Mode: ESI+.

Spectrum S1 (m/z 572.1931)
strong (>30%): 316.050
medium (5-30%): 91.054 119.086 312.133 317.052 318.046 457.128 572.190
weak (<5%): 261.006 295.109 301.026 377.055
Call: Fragments with one fitting formula: 119.086 C9H11+, 91.054 C7H7+. Observed at 10.2 min.

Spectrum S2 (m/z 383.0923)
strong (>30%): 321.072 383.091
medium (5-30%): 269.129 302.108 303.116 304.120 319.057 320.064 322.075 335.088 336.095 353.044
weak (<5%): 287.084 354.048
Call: Mass differences fit CH4S to 335.088. Observed at 10.2 min.

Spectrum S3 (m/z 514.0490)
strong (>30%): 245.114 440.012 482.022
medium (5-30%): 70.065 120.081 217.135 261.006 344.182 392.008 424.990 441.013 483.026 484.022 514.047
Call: Mass differences fit CH4O to 482.022. Fragments with one fitting formula: 120.081 C8H10N+, 70.065 C4H8N+. Commonly read as 70.065 (proline immonium), though other structures fit. Observed at 10.4 min.

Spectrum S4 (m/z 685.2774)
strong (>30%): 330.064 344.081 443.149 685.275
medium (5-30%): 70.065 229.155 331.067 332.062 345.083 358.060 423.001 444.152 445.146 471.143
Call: Candidate ion formulas, none certain: C33H46N2NaO10S+ (score 0.38, explains 96%). Fragments with one fitting formula: 70.065 C4H8N+. Observed at 11.0 min.

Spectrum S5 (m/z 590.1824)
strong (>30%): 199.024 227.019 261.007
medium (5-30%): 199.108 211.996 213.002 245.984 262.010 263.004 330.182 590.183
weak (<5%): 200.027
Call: Candidate ion formulas, none certain: C21H33N3NaO15+ (score 0.10, explains 100%). Observed at 11.0 min.

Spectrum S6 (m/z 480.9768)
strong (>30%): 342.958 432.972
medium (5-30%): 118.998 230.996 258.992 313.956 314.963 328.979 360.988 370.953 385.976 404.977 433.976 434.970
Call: Likely inorganic or metal-containing ion. Estimated probability 0.80. Observed at 11.0 min.

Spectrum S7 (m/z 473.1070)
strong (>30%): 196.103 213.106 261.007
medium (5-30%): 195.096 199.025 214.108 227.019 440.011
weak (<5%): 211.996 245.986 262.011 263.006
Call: No confident match or formula. Observed at 12.0 min.

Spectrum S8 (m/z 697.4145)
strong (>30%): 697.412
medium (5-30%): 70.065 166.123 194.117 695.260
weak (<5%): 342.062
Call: Fragments with one fitting formula: 166.123 C10H16NO+, 70.065 C4H8N+. Commonly read as 70.065 (proline immonium), though other structures fit. Observed at 12.7 min.

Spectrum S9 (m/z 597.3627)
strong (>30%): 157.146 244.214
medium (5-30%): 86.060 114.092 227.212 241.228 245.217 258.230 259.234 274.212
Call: Fragments with one fitting formula: 114.092 C6H12NO+, 86.060 C4H8NO+. Observed at 19.2 min.

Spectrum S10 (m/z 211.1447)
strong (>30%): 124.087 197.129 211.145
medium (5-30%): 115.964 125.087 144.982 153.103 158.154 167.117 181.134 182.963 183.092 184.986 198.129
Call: Mass differences fit CH2O to 181.134. Observed at 22.5 min.

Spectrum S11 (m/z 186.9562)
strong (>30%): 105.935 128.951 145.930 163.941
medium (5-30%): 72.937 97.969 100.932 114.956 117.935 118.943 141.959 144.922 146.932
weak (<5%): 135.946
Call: Likely inorganic or metal-containing ion. Estimated probability 0.80. Observed at 27.9 min.

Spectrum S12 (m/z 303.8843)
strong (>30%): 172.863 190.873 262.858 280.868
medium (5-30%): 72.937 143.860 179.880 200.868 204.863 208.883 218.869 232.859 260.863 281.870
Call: Likely inorganic or metal-containing ion. Estimated probability 0.65. Observed at 27.9 min.

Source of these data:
Species: Burkholderia
Acquired on: impact
This injection: strain: Burkholderia cenocepacia K56-2; extract: solid-phase extraction; genotype: hmgA variant; medium: LB
Dataset: Burkholderia trimethoprim LB
Keywords: Burkholderia, Trimethoprim
MassIVE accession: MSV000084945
